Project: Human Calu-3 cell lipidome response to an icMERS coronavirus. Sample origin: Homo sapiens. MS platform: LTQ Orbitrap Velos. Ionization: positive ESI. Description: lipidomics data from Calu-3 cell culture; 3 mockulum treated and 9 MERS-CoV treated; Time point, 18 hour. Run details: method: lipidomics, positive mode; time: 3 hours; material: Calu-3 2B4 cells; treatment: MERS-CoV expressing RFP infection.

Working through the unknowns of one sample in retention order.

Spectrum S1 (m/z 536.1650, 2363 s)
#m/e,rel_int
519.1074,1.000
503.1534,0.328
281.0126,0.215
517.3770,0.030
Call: Reads as siloxane background ion. A better scan would help confirm this.

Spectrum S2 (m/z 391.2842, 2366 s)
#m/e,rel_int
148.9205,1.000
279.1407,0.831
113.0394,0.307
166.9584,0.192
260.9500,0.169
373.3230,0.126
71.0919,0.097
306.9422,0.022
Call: Best ion formula, uncertain: C24H39O4+. A better scan would help confirm this. Some main peaks are unassigned, so the spectrum may be mixed.

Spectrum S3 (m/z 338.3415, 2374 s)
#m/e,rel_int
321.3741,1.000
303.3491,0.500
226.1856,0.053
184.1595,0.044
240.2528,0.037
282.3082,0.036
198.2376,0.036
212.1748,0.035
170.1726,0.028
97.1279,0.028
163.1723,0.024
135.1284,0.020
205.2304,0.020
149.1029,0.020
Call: Best ion formula, uncertain: C22H44NO+. A better scan would help confirm this. Some main peaks are unassigned, so the spectrum may be mixed.

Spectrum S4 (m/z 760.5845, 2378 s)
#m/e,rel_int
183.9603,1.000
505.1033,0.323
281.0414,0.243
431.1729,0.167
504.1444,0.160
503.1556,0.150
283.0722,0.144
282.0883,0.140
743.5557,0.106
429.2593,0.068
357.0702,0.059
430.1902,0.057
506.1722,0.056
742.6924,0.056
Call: Best ion formula, uncertain: C42H83NO8P+. Some main peaks are unassigned, so the spectrum may be mixed.

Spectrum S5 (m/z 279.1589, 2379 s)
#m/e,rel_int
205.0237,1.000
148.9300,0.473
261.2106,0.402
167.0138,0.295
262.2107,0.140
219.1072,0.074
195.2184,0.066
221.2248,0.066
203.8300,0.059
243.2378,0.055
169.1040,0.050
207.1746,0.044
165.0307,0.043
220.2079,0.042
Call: Best ion formula, uncertain: C16H23O4+. Some main peaks are unassigned, so the spectrum may be mixed.

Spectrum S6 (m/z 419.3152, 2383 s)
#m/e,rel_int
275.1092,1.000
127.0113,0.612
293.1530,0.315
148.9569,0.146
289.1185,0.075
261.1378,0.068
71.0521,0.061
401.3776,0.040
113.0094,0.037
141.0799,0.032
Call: Best ion formula, uncertain: C26H43O4+. A better scan would help confirm this. Some main peaks are unassigned, so the spectrum may be mixed.

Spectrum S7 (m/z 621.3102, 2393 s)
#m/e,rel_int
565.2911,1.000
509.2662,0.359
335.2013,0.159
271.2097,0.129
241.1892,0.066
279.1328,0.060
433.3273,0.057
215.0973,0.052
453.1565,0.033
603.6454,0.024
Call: The ion is C33H51O7P2+. A better scan would help confirm this. Some main peaks are unassigned, so the spectrum may be mixed.

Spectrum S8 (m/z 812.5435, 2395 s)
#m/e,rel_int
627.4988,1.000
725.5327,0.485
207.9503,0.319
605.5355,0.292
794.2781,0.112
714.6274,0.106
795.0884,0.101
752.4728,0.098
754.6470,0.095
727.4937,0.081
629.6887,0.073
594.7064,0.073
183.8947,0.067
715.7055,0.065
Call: Best ion formula, uncertain: C44H79NO10P+. A better scan would help confirm this.
Peak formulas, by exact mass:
- 605.5355 C35H73O7+

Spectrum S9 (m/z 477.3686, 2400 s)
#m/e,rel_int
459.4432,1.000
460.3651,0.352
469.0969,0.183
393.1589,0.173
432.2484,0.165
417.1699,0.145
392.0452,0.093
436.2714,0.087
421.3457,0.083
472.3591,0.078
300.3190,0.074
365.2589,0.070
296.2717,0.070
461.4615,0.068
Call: Best ion formula, uncertain: C28H49N2O4+. A better scan would help confirm this.

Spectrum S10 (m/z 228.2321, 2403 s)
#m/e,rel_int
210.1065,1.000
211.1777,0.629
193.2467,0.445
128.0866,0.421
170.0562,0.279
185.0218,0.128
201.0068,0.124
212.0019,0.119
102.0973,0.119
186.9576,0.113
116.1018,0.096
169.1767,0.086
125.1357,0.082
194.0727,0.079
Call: Best ion formula, uncertain: C14H30NO+.

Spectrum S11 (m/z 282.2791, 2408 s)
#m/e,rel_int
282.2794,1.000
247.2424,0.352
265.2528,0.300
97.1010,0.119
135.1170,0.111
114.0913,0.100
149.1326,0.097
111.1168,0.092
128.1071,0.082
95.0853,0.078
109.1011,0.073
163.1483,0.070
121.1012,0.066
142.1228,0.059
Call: Tentatively the lipid FA 18:1 amide (C18H35NO, [M+H]+).
Peak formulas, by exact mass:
- 95.0853 C7H11+
- 97.1010 C7H13+
- 109.1011 C8H13+
- 111.1168 C8H15+
- 114.0913 C6H12NO+
- 121.1012 C9H13+
- 128.1071 C7H14NO+
- 135.1170 C10H15+
- 142.1228 C8H16NO+
- 149.1326 C11H17+
- 247.2424 C18H31+
- 265.2528 C18H33O+
- 282.2794 C18H36NO+ (precursor)

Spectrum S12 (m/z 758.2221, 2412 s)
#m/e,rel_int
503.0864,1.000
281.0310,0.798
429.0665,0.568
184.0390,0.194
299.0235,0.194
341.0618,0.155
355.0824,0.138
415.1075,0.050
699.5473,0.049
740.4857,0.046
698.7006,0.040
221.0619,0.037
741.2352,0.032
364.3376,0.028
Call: Reads as siloxane background ion. A better scan would help confirm this.

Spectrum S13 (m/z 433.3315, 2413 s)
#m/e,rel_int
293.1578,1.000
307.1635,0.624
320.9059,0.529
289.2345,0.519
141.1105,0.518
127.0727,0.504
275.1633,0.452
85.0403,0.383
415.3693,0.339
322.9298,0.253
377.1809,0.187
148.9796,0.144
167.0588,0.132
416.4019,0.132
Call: Best ion formula, uncertain: C27H45O4+. A better scan would help confirm this. Some main peaks are unassigned, so the spectrum may be mixed.

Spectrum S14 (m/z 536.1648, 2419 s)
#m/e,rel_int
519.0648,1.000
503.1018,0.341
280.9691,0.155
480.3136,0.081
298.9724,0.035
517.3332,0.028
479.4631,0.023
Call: Reads as siloxane background ion. A better scan would help confirm this.

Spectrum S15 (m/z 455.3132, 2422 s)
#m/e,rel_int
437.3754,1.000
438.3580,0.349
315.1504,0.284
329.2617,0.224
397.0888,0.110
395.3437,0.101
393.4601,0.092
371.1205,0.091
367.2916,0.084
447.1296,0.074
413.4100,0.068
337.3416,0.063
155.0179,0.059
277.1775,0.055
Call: Best ion formula, uncertain: C27H44NaO4+. A better scan would help confirm this.
